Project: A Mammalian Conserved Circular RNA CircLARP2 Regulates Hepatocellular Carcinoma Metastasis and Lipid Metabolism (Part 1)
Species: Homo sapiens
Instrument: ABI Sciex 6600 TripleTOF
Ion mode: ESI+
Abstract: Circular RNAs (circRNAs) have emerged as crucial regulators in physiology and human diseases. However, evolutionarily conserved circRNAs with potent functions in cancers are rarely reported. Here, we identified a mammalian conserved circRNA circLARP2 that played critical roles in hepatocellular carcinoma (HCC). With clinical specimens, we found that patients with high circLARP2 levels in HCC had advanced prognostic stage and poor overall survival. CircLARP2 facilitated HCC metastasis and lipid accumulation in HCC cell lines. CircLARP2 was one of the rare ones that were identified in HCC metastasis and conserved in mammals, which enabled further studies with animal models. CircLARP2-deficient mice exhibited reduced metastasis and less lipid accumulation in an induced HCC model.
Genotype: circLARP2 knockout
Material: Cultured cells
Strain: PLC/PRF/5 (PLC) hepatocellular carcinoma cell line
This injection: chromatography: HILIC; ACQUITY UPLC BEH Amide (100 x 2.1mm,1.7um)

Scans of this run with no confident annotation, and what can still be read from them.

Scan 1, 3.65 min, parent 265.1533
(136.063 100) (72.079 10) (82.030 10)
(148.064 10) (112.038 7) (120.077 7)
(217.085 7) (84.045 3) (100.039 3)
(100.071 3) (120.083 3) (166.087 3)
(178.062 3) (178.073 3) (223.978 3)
Ion formula probably C14H21N2O3+. A better scan would help confirm this. Estimated probability 0.82. The spectrum may be mixed.

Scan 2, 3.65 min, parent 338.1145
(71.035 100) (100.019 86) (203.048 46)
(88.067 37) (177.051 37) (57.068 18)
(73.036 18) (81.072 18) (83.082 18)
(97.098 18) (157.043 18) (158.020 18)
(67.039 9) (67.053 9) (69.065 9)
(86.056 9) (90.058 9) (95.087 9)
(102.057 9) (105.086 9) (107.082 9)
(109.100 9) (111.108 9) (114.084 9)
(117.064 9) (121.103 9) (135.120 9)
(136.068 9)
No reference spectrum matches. Formula: undetermined. Small ions: 117.064 C4H9N2O2+, 95.087 C7H11+. The spectrum may be mixed.

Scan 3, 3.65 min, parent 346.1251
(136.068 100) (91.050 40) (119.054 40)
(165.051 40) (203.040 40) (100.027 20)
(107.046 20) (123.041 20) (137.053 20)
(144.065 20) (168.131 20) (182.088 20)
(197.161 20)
Ion formula probably C18H20NO6+. A better scan would help confirm this. Some main peaks are unassigned, so the spectrum may be mixed.

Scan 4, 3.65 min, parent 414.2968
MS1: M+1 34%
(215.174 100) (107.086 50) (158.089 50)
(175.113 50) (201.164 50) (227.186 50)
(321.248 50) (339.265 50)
Ion formula probably C26H40NO3+. A better scan would help confirm this. Estimated probability 0.79.
Ranked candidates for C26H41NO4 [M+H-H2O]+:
  0.11 CC(CCC(=O)NCC(=O)O)C1CCC2C3CC=C4CC(O)CCC4(C)C3CCC12C
  0.89 not listed

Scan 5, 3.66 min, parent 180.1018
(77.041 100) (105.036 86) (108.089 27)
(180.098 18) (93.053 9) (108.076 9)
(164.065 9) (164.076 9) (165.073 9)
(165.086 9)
Ion formula probably C10H14NO2+. Some main peaks are unassigned, so the spectrum may be mixed. The spectrum may be mixed.

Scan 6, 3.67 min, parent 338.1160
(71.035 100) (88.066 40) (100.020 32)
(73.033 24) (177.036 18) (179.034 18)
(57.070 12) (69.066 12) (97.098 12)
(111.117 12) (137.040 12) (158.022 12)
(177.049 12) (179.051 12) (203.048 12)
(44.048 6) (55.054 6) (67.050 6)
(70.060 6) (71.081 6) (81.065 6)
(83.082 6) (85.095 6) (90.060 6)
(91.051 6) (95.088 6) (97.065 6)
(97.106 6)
Ion formula probably C15H20N3O4S+. This spectrum alone may not be enough to confirm it. Estimated probability 0.54. The spectrum may be mixed.
Ranked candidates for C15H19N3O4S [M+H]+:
  0.07 DansylAla, CN(C)c1cccc2c(S(=O)(=O)NCC(N)C(=O)O)cccc12
  0.06 CCOC(=O)NNS(=O)(=O)c1cccc2c(N(C)C)cccc12 (in silico)
  0.87 not listed

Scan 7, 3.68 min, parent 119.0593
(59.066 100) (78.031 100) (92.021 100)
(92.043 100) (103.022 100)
Ion formula probably C7H7N2+. Another ion of the same compound would help confirm this. Some main peaks are unassigned, so the spectrum may be mixed. The spectrum may be mixed.

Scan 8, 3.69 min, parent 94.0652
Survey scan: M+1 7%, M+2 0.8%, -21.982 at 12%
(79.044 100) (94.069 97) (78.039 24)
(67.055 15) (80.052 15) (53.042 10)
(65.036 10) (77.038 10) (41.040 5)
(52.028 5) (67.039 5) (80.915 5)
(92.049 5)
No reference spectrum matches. Formula: undetermined. Precursor loses HCN to 67.055. Small ions: 67.055 C5H7+.
